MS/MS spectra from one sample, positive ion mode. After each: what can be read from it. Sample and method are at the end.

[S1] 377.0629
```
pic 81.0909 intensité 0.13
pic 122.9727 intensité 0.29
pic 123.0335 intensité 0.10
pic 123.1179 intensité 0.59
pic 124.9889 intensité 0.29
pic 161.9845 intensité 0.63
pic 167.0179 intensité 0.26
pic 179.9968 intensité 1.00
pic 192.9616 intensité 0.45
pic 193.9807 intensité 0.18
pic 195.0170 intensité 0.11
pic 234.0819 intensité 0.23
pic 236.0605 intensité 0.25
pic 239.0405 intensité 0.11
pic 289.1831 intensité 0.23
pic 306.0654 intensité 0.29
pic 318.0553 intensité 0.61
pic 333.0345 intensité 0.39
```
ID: Tentative composition C19H14NaO7+. This scan alone may not settle the call. Much of the strong signal is not assigned to this ion. Eluted at 404 s.

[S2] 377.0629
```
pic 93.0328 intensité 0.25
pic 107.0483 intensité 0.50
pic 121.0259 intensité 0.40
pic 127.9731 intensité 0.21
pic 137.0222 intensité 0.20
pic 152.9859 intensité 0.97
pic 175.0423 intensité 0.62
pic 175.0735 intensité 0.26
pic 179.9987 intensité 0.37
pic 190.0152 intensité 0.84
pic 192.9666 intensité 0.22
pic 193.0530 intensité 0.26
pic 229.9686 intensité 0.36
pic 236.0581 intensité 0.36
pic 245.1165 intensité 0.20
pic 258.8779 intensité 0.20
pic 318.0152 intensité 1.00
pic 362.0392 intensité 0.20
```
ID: Tentative composition C19H14NaO7+. This scan alone may not settle the call. Much of the strong signal is not assigned to this ion. Eluted at 410 s.

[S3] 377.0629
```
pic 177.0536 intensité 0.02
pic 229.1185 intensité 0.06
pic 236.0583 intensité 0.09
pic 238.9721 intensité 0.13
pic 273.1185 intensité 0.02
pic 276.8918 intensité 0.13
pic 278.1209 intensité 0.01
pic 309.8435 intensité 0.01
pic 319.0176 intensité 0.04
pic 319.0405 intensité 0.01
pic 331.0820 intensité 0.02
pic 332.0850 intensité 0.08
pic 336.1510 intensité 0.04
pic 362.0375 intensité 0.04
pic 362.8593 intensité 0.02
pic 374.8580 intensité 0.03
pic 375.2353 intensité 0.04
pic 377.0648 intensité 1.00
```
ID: Tentative composition C19H14NaO7+. This scan alone may not settle the call. Eluted at 410 s.

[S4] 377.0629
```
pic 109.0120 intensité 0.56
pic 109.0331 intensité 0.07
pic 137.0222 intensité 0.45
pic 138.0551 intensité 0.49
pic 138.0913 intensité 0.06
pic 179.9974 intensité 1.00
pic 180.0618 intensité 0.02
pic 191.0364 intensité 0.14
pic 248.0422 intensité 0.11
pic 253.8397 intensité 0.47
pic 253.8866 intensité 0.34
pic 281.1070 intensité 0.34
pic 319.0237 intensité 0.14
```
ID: Tentative composition C19H14NaO7+. This scan alone may not settle the call. Much of the strong signal is not assigned to this ion. Eluted at 411 s.

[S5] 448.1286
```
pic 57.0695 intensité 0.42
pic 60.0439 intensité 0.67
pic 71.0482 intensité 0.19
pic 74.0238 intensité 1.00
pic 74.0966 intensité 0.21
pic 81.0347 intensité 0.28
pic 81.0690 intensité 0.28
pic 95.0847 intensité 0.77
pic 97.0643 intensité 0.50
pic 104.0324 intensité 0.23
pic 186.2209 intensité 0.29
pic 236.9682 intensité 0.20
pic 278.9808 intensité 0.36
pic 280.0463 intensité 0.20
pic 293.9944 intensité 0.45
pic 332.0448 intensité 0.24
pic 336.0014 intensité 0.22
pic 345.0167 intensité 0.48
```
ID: Fragments with one fitting formula: 95.0847 C7H11+, 81.0690 C6H9+, 74.0966 C4H12N+, 74.0238 C2H4NO2+, 60.0439 C2H6NO+, 57.0695 C4H9+. Eluted at 412 s.

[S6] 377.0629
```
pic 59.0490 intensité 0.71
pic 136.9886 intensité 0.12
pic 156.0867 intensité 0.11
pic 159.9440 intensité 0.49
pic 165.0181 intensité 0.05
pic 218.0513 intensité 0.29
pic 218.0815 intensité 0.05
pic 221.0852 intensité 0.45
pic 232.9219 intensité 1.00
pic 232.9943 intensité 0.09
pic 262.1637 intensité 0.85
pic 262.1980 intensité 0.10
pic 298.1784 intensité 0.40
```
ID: Composition C19H14NaO7+; not identified further. This ion alone may not settle the call. Much of the strong signal is not assigned to this ion. Eluted at 413 s.

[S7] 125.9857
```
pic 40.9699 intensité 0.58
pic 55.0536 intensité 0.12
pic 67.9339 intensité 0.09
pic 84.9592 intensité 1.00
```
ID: Likely inorganic or metal-containing ion. Eluted at 414 s.

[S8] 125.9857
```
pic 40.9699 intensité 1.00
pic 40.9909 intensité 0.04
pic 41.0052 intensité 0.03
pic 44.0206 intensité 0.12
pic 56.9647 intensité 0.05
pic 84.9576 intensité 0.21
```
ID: Likely inorganic or metal-containing ion. Eluted at 415 s.

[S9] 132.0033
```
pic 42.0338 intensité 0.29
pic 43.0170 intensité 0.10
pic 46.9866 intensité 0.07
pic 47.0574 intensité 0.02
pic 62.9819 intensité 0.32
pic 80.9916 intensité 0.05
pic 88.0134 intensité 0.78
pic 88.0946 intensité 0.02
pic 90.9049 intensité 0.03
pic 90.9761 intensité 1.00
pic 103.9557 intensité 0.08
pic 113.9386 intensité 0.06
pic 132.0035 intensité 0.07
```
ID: Likely inorganic or metal-containing ion. This scan alone may not settle the call. Eluted at 416 s.

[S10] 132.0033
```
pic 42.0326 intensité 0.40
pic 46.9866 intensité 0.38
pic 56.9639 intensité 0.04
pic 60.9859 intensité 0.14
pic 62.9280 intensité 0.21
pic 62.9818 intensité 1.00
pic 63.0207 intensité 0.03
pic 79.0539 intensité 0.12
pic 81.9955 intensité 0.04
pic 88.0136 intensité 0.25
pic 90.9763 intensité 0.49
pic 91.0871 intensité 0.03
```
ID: Likely inorganic or metal-containing ion. Eluted at 416 s.

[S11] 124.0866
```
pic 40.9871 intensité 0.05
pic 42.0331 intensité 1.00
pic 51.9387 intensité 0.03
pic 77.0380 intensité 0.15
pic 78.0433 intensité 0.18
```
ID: Ion C6H10N3+, likely [M+H]+ of C6H9N3; structure open. Eluted at 416 s.
Peaks:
- 42.0331 C2H4N+ loss of C4H6N2
Possible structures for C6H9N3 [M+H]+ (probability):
- 3,3'-Iminobispropanenitrile, N#CCCNCCC#N (18%)
- 6-hydrazinylidenecyclohexa-2,4-dien-1-amine, NN=C1C=CC=CC1N (3%)
- not listed (79%)

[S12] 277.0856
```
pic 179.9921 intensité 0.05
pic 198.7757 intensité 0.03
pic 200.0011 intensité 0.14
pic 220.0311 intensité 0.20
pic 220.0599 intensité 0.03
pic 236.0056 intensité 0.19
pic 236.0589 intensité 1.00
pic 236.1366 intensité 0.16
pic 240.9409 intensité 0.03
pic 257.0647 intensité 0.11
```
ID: Probably not a sample metabolite as such: calcium adduct ion, CaC12H17N2O3+. This scan alone may not settle the call. Eluted at 416 s.

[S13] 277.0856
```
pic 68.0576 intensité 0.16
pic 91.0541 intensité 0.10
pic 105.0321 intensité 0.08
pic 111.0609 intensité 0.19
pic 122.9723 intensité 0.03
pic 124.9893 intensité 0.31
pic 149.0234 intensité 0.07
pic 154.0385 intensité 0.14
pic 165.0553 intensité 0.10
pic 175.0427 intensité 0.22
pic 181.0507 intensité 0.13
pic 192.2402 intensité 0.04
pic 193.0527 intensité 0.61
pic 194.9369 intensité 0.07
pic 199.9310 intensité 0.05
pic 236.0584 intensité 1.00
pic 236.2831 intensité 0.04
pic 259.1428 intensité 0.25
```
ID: Probably not a sample metabolite as such: calcium adduct ion, CaC12H17N2O3+. This scan alone may not settle the call. Eluted at 416 s.

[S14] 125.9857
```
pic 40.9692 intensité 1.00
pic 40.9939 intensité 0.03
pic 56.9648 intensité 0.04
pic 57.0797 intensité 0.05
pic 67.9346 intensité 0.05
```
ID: Likely inorganic or metal-containing ion. Eluted at 417 s.

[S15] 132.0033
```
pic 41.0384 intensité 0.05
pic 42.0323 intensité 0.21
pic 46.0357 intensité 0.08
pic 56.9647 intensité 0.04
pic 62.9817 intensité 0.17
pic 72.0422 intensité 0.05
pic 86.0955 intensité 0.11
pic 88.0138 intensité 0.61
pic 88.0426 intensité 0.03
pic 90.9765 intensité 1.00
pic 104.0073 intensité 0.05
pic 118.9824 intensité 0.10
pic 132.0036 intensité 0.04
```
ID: Likely inorganic or metal-containing ion. This scan alone may not settle the call. Eluted at 418 s.

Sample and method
Organism or sample type: Aspergillus section Flavi
Acquired on: Agilent Quadrupole Time-of-Flight LC/MS
Study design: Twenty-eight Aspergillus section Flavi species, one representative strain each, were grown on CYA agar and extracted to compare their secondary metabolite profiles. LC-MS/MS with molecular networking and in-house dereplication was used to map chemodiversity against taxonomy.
Sample: extract: isopropanol:ethyl acetate (1:3) with 1% formic acid; medium: Czapek yeast agar (CYA); material: agar culture plugs; time: 7 days
Project: Chemodiversity in Aspergillus section Flavi
